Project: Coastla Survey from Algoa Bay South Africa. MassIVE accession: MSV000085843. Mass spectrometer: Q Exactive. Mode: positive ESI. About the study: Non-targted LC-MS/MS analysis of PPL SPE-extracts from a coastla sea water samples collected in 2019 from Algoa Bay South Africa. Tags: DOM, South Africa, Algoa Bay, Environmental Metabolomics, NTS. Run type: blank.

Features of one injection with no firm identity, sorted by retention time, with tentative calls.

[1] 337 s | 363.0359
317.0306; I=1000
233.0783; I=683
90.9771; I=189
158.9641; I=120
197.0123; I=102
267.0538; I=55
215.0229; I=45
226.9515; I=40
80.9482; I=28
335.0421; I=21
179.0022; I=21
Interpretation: Mass differences fit CH2O2 to 317.0306. Formula candidates: C10H17KN2O8P+, score 0.27. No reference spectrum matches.

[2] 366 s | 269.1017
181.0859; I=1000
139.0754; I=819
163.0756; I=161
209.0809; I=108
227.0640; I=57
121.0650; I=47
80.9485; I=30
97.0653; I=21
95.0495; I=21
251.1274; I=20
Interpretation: Likely formula C13H16O6 ([M+H]+, ion C13H17O6+). (p = 0.78).
Fragment ions: 209.0809 C11H13O4+ (loss of C2H4O2) | 181.0859 C10H13O3+ (loss of C3H4O3) | 163.0756 C10H11O2+ | 139.0754 C8H11O2+ | 121.0650 C8H9O+

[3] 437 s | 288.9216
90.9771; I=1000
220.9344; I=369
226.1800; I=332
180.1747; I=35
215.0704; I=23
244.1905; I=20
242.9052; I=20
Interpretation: Reads as inorganic or metal-containing ion. This scan alone may not settle the call. (p = 0.78)

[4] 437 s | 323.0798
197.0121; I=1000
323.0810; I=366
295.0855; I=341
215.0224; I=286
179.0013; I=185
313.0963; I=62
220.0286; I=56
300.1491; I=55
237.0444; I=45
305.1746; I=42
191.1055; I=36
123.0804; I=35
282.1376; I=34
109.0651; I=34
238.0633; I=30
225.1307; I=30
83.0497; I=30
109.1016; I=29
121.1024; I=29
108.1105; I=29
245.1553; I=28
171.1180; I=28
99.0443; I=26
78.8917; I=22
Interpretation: Reads as metal adduct ion. (p = 0.71)

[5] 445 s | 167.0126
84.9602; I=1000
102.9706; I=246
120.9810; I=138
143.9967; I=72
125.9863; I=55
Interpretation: Reads as inorganic or metal-containing ion. (p = 0.80)

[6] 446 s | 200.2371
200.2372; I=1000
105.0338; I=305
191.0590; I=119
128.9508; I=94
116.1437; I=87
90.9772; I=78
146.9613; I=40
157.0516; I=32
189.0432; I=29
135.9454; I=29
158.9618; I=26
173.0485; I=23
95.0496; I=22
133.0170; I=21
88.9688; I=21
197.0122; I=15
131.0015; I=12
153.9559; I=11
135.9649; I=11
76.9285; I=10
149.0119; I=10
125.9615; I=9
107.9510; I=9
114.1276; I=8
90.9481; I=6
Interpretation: Tentative composition C13H30N+. The call may need more than this one scan.

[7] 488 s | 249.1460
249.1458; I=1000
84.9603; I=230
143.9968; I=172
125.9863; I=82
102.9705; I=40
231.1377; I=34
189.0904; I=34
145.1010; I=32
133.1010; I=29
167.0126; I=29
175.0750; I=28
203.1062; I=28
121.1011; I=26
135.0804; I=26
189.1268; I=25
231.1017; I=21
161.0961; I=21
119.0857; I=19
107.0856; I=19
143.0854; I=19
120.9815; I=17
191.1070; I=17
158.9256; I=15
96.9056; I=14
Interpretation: By mass alone: 121.1011 C9H13+, 107.0856 C8H11+. No formula scored well. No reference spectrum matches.

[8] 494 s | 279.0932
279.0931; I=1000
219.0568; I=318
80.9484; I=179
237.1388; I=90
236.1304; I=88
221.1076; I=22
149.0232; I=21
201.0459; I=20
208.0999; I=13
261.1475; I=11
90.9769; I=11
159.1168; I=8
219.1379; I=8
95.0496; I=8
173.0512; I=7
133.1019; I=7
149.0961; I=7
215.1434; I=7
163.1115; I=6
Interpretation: Ion formula C18H16OP+; adduct and structure open.

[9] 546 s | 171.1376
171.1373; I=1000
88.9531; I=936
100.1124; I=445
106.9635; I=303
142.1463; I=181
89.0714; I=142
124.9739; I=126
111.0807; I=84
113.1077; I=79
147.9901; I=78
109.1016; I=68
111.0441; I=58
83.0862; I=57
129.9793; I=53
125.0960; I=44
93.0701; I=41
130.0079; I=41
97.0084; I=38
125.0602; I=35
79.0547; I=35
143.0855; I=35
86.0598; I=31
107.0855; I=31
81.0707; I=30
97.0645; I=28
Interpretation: Tentative composition C10H19O2+. The call may need more than this one scan. Some main peaks are unassigned, so the spectrum may be mixed.

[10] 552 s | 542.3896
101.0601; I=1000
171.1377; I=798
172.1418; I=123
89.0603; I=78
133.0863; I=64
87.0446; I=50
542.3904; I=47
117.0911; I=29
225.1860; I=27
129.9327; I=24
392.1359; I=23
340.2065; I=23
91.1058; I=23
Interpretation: Tentative composition C26H56NO10+. The call may need more than this one scan. (p = 0.58).
Fragment ions: 542.3904 C26H56NO10+ precursor | 171.1377 C10H19O2+ | 133.0863 C6H13O3+ | 101.0601 C5H9O2+ | 89.0603 C4H9O2+ | 87.0446 C4H7O2+

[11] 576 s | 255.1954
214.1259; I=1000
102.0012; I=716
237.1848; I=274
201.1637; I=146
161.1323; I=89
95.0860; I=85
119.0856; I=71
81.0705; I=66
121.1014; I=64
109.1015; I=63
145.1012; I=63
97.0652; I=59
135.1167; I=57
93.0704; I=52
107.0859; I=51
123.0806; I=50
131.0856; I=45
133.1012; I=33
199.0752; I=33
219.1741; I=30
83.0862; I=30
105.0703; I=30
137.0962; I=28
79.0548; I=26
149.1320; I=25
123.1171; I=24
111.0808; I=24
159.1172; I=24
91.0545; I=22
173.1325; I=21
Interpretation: Ion formula C15H27O3+; adduct and structure open. Some main peaks are unassigned, so the spectrum may be mixed.

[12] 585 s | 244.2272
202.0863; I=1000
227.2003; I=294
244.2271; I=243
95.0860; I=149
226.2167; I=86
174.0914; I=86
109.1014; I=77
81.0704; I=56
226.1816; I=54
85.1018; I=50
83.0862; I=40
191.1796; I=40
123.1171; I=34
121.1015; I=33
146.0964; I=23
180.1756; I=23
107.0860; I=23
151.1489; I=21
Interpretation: Ion formula C14H30NO2+; adduct and structure open. Some main peaks are unassigned, so the spectrum may be mixed.

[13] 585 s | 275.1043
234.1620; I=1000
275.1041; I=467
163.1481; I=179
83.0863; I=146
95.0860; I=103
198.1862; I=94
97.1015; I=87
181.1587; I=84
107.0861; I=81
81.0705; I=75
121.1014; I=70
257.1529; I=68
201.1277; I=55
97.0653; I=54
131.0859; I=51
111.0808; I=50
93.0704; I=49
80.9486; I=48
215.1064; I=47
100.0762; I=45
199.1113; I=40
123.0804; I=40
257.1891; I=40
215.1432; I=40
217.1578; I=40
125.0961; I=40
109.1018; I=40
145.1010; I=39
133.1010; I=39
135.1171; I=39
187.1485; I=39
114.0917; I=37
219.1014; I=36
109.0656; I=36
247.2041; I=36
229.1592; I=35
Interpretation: Ion formula C17H16NaO2+; adduct and structure open. Another ion of the same compound would help confirm this.

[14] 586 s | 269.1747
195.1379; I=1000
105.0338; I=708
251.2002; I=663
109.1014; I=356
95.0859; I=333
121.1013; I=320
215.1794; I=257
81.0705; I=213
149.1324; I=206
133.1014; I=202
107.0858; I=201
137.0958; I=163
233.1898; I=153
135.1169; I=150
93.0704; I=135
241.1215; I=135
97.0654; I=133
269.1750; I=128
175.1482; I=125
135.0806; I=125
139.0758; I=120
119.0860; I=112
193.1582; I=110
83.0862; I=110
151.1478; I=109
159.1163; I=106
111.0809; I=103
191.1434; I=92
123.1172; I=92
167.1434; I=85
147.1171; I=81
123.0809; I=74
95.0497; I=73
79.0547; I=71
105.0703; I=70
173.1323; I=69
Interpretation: Likely formula C15H24O4 ([M+H]+, ion C15H25O4+). (p = 0.84).
Fragment ions: 269.1750 C15H25O4+ precursor | 195.1379 C12H19O2+ (loss of C3H6O2) | 191.1434 C13H19O+ (loss of C2H6O3) | 175.1482 C13H19+ (loss of C2H6O4) | 173.1323 C13H17+ (loss of C2H8O4) | 167.1434 C11H19O+ | 159.1163 C12H15+ | 151.1478 C11H19+ | 149.1324 C11H17+ | 147.1171 C11H15+ | 139.0758 C8H11O2+ | 137.0958 C9H13O+ | 135.1169 C10H15+ | 135.0806 C9H11O+ | 133.1014 C10H13+ | 123.1172 C9H15+ | 123.0809 C8H11O+ | 121.1013 C9H13+ | 119.0860 C9H11+ | 111.0809 C7H11O+ | 109.1014 C8H13+ | 107.0858 C8H11+ | 105.0703 C8H9+ | 105.0338 C7H5O+ | 97.0654 C6H9O+ | 95.0859 C7H11+ | 95.0497 C6H7O+ | 93.0704 C7H9+ | 83.0862 C6H11+ | 81.0705 C6H9+ | 79.0547 C6H7+

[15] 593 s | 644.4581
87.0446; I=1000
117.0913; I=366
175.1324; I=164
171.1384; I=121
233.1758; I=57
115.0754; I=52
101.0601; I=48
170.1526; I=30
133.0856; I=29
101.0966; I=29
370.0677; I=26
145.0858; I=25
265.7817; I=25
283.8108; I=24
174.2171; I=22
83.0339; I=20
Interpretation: Likely formula C31H62O12 ([M+NH4]+, ion C31H66NO12+). (p = 0.88).
Fragment ions: 233.1758 C12H25O4+ | 175.1324 C9H19O3+ | 171.1384 C10H19O2+ | 117.0913 C6H13O2+ | 115.0754 C6H11O2+ | 101.0601 C5H9O2+ | 87.0446 C4H7O2+

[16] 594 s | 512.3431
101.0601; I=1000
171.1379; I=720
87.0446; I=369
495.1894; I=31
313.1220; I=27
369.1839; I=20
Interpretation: Formula candidates: C24H50NO10+, score 0.72. The first would be C24H46O10 as [M+NH4]+. Assuming C24H50NO10+: assigned ions: 171.1379 C10H19O2+, 101.0601 C5H9O2+, 87.0446 C4H7O2+. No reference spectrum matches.
